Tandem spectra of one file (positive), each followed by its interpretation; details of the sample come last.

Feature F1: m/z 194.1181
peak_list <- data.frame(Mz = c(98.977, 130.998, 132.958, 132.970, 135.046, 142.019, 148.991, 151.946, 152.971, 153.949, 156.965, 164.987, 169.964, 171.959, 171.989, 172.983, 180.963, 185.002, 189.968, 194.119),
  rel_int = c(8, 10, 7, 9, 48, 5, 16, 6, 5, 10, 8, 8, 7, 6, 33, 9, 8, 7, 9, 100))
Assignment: Best ion formula, uncertain: C11H16NO2+. A better scan would help confirm this. Retention 1.9 min.

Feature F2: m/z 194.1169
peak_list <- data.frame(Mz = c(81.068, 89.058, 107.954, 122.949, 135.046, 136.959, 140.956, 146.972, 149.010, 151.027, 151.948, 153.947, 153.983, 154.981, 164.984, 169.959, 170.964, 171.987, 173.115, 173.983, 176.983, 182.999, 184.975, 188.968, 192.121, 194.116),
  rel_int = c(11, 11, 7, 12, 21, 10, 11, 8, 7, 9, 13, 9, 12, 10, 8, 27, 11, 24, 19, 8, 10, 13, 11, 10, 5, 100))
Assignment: Best ion formula, uncertain: C11H16NO2+. A better scan would help confirm this. Much of the strong signal is not assigned to this ion. Retention 1.9 min.

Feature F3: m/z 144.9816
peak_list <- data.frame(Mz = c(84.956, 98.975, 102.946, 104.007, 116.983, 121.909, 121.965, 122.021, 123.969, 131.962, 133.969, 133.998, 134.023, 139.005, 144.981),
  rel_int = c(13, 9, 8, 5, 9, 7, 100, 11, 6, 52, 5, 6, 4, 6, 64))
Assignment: Likely inorganic or metal-containing ion. A better scan would help confirm this. Retention 2.0 min.

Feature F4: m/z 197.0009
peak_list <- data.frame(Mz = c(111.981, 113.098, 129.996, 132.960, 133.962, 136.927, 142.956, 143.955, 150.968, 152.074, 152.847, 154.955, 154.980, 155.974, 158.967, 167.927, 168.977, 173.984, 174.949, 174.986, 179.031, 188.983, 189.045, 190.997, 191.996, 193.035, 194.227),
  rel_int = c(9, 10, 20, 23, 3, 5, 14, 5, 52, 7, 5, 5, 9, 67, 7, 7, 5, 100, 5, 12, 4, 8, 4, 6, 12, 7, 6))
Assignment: Likely inorganic or metal-containing ion. Retention 2.0 min.

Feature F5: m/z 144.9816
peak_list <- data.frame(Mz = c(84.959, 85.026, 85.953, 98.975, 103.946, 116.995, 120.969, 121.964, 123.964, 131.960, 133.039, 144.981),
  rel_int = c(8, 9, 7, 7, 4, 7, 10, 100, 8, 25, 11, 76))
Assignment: Likely inorganic or metal-containing ion. Retention 2.0 min.

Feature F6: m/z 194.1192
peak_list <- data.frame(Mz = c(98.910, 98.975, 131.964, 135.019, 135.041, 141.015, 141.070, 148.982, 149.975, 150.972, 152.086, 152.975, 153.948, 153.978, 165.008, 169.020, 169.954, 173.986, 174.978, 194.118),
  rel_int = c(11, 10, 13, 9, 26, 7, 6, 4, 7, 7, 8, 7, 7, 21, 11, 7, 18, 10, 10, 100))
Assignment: Best ion formula, uncertain: C11H16NO2+. A better scan would help confirm this. Retention 2.0 min.

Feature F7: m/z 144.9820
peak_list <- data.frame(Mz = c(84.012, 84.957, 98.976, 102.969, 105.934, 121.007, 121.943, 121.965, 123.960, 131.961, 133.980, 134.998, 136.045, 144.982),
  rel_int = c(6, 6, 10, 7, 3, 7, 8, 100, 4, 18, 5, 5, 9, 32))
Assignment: Likely inorganic or metal-containing ion. A better scan would help confirm this. Retention 2.0 min.

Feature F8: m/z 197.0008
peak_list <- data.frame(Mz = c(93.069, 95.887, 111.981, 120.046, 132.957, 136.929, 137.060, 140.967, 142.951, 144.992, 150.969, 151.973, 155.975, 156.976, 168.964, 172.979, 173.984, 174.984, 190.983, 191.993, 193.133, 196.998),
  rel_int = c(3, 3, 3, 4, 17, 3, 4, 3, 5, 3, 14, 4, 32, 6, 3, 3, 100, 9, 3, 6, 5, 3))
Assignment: Likely inorganic or metal-containing ion. Retention 2.0 min.

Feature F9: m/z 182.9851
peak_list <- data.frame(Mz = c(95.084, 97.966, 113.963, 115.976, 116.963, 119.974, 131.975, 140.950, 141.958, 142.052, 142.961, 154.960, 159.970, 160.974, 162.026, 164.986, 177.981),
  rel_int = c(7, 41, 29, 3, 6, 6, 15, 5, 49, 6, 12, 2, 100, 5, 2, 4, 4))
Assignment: Likely inorganic or metal-containing ion. Retention 2.0 min.

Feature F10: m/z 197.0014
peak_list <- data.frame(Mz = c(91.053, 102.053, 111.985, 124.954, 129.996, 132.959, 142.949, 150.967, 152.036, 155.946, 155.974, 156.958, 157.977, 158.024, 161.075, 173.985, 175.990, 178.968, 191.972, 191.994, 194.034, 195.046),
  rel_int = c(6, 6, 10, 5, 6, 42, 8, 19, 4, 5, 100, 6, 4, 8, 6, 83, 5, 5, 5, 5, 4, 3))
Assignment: Likely inorganic or metal-containing ion. Retention 2.1 min.

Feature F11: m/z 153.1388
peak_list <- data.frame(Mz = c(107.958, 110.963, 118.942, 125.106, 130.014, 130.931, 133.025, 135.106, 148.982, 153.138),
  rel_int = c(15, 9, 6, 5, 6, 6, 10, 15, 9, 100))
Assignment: Best ion formula, uncertain: C9H17N2+. Retention 2.1 min.

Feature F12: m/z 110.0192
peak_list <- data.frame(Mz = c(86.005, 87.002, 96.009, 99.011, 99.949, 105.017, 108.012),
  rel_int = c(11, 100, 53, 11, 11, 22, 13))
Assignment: Reads as magnesium adduct ion (MgC2H7O2Na+). A better scan would help confirm this. Retention 2.1 min.

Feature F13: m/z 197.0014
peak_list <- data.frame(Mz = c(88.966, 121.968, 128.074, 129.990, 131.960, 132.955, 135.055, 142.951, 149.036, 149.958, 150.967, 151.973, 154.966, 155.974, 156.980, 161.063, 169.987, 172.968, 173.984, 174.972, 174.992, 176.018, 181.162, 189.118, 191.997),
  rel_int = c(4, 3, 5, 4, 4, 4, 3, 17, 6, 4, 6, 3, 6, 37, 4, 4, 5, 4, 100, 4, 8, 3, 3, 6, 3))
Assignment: Likely inorganic or metal-containing ion. Retention 2.1 min.

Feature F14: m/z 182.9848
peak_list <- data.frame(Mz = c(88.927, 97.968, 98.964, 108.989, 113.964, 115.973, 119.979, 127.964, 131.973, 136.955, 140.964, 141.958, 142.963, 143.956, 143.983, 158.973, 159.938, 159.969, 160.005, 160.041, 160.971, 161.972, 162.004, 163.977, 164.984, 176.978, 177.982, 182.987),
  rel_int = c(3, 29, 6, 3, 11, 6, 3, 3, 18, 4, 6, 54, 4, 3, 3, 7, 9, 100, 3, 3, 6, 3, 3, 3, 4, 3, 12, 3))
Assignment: Likely inorganic or metal-containing ion. Retention 2.1 min.

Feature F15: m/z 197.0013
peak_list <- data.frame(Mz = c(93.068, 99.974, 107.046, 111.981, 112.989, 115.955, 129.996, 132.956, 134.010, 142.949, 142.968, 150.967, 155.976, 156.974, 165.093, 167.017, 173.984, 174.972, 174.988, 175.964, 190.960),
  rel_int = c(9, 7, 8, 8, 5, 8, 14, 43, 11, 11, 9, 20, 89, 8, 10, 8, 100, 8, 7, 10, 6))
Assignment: Likely inorganic or metal-containing ion. Retention 2.1 min.

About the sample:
Instrument: maXis
Study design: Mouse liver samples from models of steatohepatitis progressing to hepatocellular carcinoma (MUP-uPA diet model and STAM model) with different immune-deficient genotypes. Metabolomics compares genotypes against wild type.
Run type: blank
Title: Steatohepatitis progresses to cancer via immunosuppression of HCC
Tags: HCC, NAFLD, NASH
Accession: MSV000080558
